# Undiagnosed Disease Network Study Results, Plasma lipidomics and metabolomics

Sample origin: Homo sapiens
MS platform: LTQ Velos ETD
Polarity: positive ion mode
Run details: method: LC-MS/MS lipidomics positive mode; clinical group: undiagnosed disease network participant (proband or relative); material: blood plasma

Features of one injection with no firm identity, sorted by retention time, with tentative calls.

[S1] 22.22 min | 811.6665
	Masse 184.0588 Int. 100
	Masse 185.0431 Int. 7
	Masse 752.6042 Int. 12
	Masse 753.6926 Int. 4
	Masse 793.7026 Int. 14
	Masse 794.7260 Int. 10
Ion formula probably C47H92N2O6P+. A better scan would help confirm this.

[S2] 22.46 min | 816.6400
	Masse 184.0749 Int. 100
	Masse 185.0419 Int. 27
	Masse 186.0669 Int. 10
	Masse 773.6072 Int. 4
Tentatively the lipid PC 38:2 (C46H88NO8P, [M+H]+). The selected precursor is its M+2 isotope peak.

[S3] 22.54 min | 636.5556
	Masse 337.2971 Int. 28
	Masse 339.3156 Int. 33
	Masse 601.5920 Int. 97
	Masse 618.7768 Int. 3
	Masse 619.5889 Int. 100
Likely inorganic or metal-containing ion.

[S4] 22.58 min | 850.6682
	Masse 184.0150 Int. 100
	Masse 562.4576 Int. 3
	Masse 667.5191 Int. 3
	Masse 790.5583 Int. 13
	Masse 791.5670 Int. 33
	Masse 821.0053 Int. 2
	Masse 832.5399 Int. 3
Ion formula probably C50H93NO7P+. A better scan would help confirm this.
Assigned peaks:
184.0150 = C7H7NO3P+

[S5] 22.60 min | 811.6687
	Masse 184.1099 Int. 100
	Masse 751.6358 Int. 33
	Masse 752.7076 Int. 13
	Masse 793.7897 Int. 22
Probably SM 42:3;O2, C47H91N2O6P, as [M+H]+.
Assigned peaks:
751.6358 = C46H88O5P+ loss of CH4N2O
184.1099 = C6H19NO3P+

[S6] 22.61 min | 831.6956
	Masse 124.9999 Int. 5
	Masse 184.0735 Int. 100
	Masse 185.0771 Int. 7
Ion C47H96N2O7P+, likely [M+H]+ of C47H95N2O7P; structure open.
Assigned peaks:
184.0735 = C5H15NO4P+
124.9999 = C2H6O4P+

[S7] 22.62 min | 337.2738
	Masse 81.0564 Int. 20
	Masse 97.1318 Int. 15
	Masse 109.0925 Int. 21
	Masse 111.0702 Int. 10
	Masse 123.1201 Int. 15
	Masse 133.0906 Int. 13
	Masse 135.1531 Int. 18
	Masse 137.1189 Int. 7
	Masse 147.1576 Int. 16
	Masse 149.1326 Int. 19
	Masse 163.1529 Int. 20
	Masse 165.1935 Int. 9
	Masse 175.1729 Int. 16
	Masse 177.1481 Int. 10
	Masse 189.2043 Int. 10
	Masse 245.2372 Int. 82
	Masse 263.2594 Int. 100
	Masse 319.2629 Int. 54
Ion formula probably C21H37O3+.

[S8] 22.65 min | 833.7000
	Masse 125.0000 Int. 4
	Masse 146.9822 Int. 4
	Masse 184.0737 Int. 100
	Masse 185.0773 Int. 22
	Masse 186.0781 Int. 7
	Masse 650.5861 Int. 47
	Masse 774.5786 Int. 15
Ion formula probably C47H96N2O7P+. The selected precursor is its M+2 isotope peak.

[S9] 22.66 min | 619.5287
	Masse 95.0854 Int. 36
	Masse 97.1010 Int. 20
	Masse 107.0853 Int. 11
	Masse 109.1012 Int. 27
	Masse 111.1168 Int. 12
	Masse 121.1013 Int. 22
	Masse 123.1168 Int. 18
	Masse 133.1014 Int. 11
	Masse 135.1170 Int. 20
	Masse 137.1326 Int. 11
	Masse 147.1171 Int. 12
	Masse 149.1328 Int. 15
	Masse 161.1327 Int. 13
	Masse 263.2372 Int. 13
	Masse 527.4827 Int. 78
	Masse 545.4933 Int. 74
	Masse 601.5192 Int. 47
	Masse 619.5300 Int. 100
Ion C39H71O5+, likely [M+H]+ of C39H70O5; structure open.
Assigned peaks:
619.5300 = C39H71O5+ (precursor)
601.5192 = C39H69O4+ loss of H2O
545.4933 = C36H65O3+ loss of C3H6O2
527.4827 = C36H63O2+ loss of C3H8O3
263.2372 = C18H31O+
161.1327 = C12H17+
149.1328 = C11H17+
147.1171 = C11H15+
137.1326 = C10H17+
135.1170 = C10H15+
133.1014 = C10H13+
123.1168 = C9H15+
121.1013 = C9H13+
111.1168 = C8H15+
109.1012 = C8H13+
107.0853 = C8H11+
97.1010 = C7H13+
95.0854 = C7H11+

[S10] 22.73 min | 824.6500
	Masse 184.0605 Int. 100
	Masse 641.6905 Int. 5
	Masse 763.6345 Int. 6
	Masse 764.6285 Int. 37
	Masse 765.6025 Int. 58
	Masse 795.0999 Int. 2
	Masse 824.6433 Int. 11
Tentatively the lipid PC 40:2 (C48H92NO8P, [M+H-H2O]+). A better scan would help confirm this.
Assigned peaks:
765.6025 = C45H84NO6P+•
764.6285 = C46H87NO5P+ loss of C2H4O2
763.6345 = C47H88O5P+ loss of CH3NO2
184.0605 = C8H10NO4+

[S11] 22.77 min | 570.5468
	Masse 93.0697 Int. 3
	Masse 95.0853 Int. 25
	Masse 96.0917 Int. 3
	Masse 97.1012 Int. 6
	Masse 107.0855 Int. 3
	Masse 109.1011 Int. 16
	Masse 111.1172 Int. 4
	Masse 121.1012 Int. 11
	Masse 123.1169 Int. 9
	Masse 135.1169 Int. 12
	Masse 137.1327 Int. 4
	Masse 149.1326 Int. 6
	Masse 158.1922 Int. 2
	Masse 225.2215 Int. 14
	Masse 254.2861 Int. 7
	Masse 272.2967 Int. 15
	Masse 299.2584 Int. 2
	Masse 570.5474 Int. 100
Ion formula probably C35H72NO4+. A better scan would help confirm this.
Assigned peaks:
570.5474 = C35H72NO4+ (precursor)
299.2584 = C18H35O3+
225.2215 = C15H29O+
149.1326 = C11H17+
137.1327 = C10H17+
135.1169 = C10H15+
123.1169 = C9H15+
121.1012 = C9H13+
111.1172 = C8H15+
109.1011 = C8H13+
107.0855 = C8H11+
97.1012 = C7H13+
95.0853 = C7H11+
93.0697 = C7H9+

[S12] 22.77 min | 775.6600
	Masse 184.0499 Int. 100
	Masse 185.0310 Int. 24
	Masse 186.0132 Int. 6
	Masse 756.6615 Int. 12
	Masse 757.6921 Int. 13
Tentatively the lipid SM 39:1;O2 (C44H89N2O6P, [M+H]+). The selected precursor is its M+2 isotope peak.

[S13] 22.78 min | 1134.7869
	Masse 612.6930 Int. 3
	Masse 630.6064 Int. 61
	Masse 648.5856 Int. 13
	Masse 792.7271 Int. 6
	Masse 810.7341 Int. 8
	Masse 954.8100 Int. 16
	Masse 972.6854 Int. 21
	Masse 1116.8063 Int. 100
Ion formula probably C60H112NO18+. A better scan would help confirm this.

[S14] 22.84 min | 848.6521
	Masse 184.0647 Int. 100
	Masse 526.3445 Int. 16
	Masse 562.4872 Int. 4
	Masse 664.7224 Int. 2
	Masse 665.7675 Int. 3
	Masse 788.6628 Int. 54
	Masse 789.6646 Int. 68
Ion formula probably C50H91NO7P+. A better scan would help confirm this.

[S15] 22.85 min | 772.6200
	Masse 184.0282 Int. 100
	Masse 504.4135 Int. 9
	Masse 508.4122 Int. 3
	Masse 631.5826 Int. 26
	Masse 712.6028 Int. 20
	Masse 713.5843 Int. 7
Tentatively the lipid PC O-36:2 (C44H86NO7P, [M+H]+). A better scan would help confirm this.
Assigned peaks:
713.5843 = C42H82O6P+ loss of C2H5NO
712.6028 = C42H83NO5P+ loss of C2H4O2
184.0282 = C8H9O3P+•

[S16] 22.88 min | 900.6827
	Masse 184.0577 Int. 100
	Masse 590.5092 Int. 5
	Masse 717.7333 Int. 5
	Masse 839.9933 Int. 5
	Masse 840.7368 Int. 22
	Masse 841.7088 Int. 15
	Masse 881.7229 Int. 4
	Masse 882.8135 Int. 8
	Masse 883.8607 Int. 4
Ion formula probably C54H95NO7P+. A better scan would help confirm this.

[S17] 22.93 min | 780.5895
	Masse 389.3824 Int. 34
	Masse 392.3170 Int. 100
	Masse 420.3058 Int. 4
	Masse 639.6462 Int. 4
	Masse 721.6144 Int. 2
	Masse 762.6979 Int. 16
Composition C45H83NO7P+; not identified further. Likely class: Glycerophospholipids. A better scan would help confirm this.
Assigned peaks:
392.3170 = C24H42NO3+

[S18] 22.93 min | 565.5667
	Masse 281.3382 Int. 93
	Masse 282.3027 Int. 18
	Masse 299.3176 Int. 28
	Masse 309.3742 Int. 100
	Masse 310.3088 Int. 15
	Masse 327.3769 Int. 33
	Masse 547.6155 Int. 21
Ion formula probably C36H73N2O2+. A better scan would help confirm this. Much of the strong signal is not assigned to this ion.

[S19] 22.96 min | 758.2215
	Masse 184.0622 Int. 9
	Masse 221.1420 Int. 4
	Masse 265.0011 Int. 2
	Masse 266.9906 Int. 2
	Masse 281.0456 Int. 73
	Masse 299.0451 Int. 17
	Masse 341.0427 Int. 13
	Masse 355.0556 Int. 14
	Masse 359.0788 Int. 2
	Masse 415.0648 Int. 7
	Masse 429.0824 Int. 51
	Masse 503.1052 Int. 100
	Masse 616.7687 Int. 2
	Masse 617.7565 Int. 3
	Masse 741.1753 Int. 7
Likely siloxane background ion. A better scan would help confirm this.

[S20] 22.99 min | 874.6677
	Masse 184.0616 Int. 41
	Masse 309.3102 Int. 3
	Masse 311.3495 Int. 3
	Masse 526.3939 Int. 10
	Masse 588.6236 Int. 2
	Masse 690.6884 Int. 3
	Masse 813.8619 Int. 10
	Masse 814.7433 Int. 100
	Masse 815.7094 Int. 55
Ion formula probably C52H93NO7P+. A better scan would help confirm this. Much of the strong signal is not assigned to this ion.

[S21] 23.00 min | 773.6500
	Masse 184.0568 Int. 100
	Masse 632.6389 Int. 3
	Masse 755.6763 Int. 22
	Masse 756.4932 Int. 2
Ion formula probably C44H90N2O6P+. A better scan would help confirm this. Much of the strong signal is not assigned to this ion.

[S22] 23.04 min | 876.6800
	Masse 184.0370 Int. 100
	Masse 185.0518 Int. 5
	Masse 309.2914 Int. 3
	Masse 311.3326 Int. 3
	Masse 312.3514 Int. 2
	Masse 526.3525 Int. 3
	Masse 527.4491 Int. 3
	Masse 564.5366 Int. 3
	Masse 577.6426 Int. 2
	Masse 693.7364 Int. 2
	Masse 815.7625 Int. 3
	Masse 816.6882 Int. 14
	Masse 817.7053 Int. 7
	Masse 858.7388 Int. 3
Probably PC O-44:6, C52H94NO7P, as [M+H]+. A better scan would help confirm this.
Assigned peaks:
184.0370 = C4H11NO5P+

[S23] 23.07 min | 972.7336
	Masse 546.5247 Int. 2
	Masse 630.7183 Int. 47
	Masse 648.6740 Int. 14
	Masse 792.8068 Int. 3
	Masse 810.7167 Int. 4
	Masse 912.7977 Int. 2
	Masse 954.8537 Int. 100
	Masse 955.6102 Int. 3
Ion formula probably C54H102NO13+. A better scan would help confirm this. Much of the strong signal is not assigned to this ion.

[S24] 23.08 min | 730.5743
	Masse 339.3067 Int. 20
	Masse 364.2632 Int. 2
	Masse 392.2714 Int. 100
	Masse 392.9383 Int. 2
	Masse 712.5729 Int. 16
Composition C41H81NO7P+; not identified further. A better scan would help confirm this.

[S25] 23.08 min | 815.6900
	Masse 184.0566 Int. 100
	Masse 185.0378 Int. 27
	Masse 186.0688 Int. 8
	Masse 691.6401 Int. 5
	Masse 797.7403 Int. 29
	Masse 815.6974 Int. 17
Ion formula probably C47H94N2O6P+. The selected precursor is its M+2 isotope peak.
